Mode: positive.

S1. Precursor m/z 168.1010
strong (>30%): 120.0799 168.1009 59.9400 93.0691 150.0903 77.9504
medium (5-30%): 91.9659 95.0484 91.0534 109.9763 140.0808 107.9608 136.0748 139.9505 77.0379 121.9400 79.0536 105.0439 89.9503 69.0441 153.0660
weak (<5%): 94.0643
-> [M+H]+ of C9H13NO2, probably (4-methoxy-3,5-dimethyl-2-pyridinyl)methanol, COc1c(C)cnc(CO)c1C. Class: Pyridines and derivatives. Confidence 0.73. RT 12.2 min.
Candidates for C9H13NO2 [M+H]+, with the chance of each: 0.73 (4-methoxy-3,5-dimethyl-2-pyridinyl)methanol, COc1c(C)cnc(CO)c1C; 0.27 other
Peak assignments: 77.0379 C6H5+ (C3H9NO2 lost); 79.0536 C6H7+ (C3H7NO2 lost); 91.0534 C7H7+ (C2H7NO2 lost); 93.0691 C7H9+ (C2H5NO2 lost); 94.0643 C6H8N+ (C3H6O2 lost); 95.0484 C6H7O+ (C3H7NO lost); 120.0799 C8H10N+ (CH4O2 lost); 136.0748 C8H10NO+ (CH4O lost); 150.0903 C9H12NO+ (H2O lost); 168.1009 precursor

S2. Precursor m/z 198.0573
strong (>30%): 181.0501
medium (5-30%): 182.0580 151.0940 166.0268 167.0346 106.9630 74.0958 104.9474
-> Composition C9H12NO2S+; not identified further. A better scan would help confirm this. Much of the strong signal is not assigned to this ion. RT 12.2 min.

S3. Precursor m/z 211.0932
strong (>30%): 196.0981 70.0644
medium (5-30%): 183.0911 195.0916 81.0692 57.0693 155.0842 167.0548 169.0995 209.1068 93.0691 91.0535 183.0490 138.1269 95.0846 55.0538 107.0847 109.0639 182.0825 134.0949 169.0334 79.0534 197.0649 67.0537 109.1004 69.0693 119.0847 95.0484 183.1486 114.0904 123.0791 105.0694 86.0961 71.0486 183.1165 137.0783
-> Low-mass fragments fit 167.0548 C6H7N4O2+, 134.0949 C9H12N+, 109.1004 C8H13+, 95.0846 C7H11+, 81.0692 C6H9+, 71.0486 C4H7O+, 70.0644 C4H8N+, 69.0693 C5H9+, 67.0537 C5H7+, 57.0693 C4H9+, 55.0538 C4H7+. Often a marker: 70.0644 (proline immonium); isomers are possible. RT 12.2 min.

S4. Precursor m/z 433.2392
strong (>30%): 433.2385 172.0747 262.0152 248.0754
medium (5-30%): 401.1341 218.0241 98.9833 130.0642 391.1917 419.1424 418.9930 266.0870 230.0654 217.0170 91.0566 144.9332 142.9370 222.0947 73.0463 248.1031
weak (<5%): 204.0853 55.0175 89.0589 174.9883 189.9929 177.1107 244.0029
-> Mass differences fit C3H6 to 391.1917. Low-mass fragments fit 130.0642 C9H8N+, 89.0589 C4H9O2+, 55.0175 C3H3O+. Often a marker: 130.0642 (indole methylene); isomers are possible. RT 12.2 min.

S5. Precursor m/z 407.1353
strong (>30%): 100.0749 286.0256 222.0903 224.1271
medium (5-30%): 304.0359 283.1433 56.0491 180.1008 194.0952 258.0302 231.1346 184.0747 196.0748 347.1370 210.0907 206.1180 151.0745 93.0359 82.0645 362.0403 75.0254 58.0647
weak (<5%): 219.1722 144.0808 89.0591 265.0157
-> Low-mass fragments fit 151.0745 C9H11O2+, 100.0749 C5H10NO+, 82.0645 C5H8N+, 58.0647 C3H8N+, 56.0491 C3H6N+. RT 12.2 min.

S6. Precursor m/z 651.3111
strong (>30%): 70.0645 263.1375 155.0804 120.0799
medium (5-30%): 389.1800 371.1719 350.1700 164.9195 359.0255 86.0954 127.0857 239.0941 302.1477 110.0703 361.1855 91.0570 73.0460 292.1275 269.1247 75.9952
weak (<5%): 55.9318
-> [M+H]+ of C33H42N6O8; probably O=C(CNC(=O)C1CCCN1)NC(Cc1ccccc1)C(=O)NC(CO)C(=O)N1CCCC1C(=O)NC(Cc1ccccc1)C(=O)O or a near isomer. Class: Polypeptides. Confidence 0.72. RT 12.1 min.
Candidates for C33H42N6O8 [M+H]+, with the chance of each: 0.72 O=C(CNC(=O)C1CCCN1)NC(Cc1ccccc1)C(=O)NC(CO)C(=O)N1CCCC1C(=O)NC(Cc1ccccc1)C(=O)O; 0.28 other
Peak assignments: 70.0645 C4H8N+; 86.0954 C5H12N+; 110.0703 C5H8N3+; 120.0799 C8H10N+; 127.0857 C6H11N2O+; 155.0804 C7H11N2O2+; 263.1375 C14H19N2O3+; 292.1275 C14H18N3O4+; 302.1477 C16H20N3O3+; 371.1719 C24H23N2O2+; 389.1800 C19H25N4O5+

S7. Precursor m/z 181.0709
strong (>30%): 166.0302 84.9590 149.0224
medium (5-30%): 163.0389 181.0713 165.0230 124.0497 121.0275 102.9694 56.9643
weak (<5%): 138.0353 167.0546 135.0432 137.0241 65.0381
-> Ion formula probably C7H9N4O2+. A better scan would help confirm this. RT 12.2 min.

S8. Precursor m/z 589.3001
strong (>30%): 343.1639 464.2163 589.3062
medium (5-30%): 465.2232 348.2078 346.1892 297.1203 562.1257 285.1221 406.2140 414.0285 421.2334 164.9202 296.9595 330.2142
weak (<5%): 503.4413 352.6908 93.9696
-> Ion formula probably C33H41N4O6+. RT 12.2 min.

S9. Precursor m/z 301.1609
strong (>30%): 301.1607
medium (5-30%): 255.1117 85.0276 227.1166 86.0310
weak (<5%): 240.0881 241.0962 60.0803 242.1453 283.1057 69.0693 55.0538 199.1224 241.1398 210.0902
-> Low-mass fragments fit 85.0276 C4H5O2+, 69.0693 C5H9+, 60.0803 C3H10N+. Often a marker: 85.0276 (the acylcarnitine marker); isomers are possible. RT 12.2 min.

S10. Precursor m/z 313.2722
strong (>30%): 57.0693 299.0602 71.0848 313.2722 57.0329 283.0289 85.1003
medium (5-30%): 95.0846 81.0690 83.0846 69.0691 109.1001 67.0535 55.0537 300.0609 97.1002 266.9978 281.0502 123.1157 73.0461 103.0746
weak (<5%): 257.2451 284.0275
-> Tentatively the lipid MG 16:0 (C19H38O4, [M+H-H2O]+). Confidence 0.63. RT 12.1 min.
Peak assignments: 55.0537 C4H7+; 57.0329 C3H5O+; 57.0693 C4H9+; 67.0535 C5H7+; 69.0691 C5H9+; 71.0848 C5H11+; 81.0690 C6H9+; 83.0846 C6H11+; 85.1003 C6H13+; 95.0846 C7H11+; 97.1002 C7H13+; 103.0746 C5H11O2+; 109.1001 C8H13+; 123.1157 C9H15+ (C10H22O3 lost); 257.2451 C16H33O2+ (C3H4O lost); 313.2722 precursor

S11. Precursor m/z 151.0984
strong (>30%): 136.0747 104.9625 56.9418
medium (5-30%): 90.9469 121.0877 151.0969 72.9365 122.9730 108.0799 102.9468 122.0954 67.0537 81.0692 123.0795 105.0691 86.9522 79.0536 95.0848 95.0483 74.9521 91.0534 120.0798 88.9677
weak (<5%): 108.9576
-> Mass differences fit CH2O to 121.0877. Low-mass fragments fit 136.0747 C8H10NO+, 123.0795 C8H11O+, 122.0954 C8H12N+, 120.0798 C8H10N+, 108.0799 C7H10N+, 105.0691 C8H9+, 95.0848 C7H11+, 95.0483 C6H7O+, 91.0534 C7H7+, 81.0692 C6H9+, 79.0536 C6H7+. Often a marker: 136.0747 (tyrosine immonium); isomers are possible. RT 12.2 min.

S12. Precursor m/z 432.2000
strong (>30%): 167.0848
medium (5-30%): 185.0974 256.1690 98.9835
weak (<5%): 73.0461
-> [M]+ of C23H30NO7; probably Diphenhydramine N-glucuronide, C[N+](C)(CCOC(c1ccccc1)c1ccccc1)C1OC(C(=O)O)C(O)C(O)C1O or a near isomer. Confidence 0.75. RT 12.2 min.
Candidates for C23H30NO7 [M+H]+, with the chance of each: 0.30 Diphenhydramine N-glucuronide, C[N+](C)(CCOC(c1ccccc1)c1ccccc1)C1OC(C(=O)O)C(O)C(O)C1O; 0.70 other
Peak assignments: 167.0848 C13H11+

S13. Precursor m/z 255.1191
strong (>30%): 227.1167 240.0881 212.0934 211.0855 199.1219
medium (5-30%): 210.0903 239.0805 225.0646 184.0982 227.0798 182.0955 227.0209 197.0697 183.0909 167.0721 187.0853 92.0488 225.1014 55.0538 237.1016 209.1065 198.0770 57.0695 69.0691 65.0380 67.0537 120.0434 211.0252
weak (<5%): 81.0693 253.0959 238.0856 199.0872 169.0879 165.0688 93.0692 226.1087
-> Probably not a sample metabolite as such: calcium adduct ion, CaC11H23N2S+. Confidence 0.53. RT 12.1 min.

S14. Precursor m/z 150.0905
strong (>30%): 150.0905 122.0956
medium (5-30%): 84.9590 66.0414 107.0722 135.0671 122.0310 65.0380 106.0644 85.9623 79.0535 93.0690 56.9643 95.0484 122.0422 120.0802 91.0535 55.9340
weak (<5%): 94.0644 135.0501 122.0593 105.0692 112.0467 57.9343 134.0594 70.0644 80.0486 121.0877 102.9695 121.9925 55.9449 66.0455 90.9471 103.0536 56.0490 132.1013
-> Ion formula probably C9H12NO+. Confidence 0.78. RT 12.2 min.
Peak assignments: 56.0490 C3H6N+ (C6H6O lost); 65.0380 C5H5+ (C4H7NO lost); 70.0644 C4H8N+ (C5H4O lost); 79.0535 C6H7+ (C3H5NO lost); 80.0486 C5H6N+ (C4H6O lost); 91.0535 C7H7+ (C2H5NO lost); 93.0690 C7H9+ (C2H3NO lost); 94.0644 C6H8N+ (C3H4O lost); 95.0484 C6H7O+ (C3H5N lost); 103.0536 C8H7+ (CH5NO lost); 105.0692 C8H9+ (CH3NO lost); 106.0644 C7H8N+ (C2H4O lost); 107.0722 C7H9N+•; 120.0802 C8H10N+ (CH2O lost); 122.0593 C7H8NO+ (C2H4 lost); 122.0956 C8H12N+ (CO lost); 134.0594 C8H8NO+ (CH4 lost); 135.0671 C8H9NO+•; 150.0905 precursor

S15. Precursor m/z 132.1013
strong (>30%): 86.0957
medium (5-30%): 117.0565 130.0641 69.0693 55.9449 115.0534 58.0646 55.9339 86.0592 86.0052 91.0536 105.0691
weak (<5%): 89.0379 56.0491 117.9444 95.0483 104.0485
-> Tentatively Isoleucine, CCC(C)C(N)C(=O)O or a related isomer (C6H13NO2, [M+H]+). Class: Carboxylic acids and derivatives. Confidence 0.53. RT 12.1 min.
Candidates for C6H13NO2 [M+H]+, with the chance of each: 0.53 Isoleucine, CCC(C)C(N)C(=O)O; 0.05 Leucine, CC(C)CC(N)C(=O)O; 0.42 other
Peak assignments: 56.0491 C3H6N+ (C3H8O2 lost); 58.0646 C3H8N+ (C3H6O2 lost); 69.0693 C5H9+ (CH5NO2 lost); 86.0592 C4H8NO+ (C2H6O lost); 86.0957 C5H12N+ (CH2O2 lost)

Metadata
Organism or sample type: Homo sapiens
Mass spectrometer: Orbitrap Fusion Lumos
Method: C18 HSS T3, positive mode
Extract: cold ethanol protein precipitation
Group: suite 1 material B
Material: plasma (NIST RM 8231 suite)
Title: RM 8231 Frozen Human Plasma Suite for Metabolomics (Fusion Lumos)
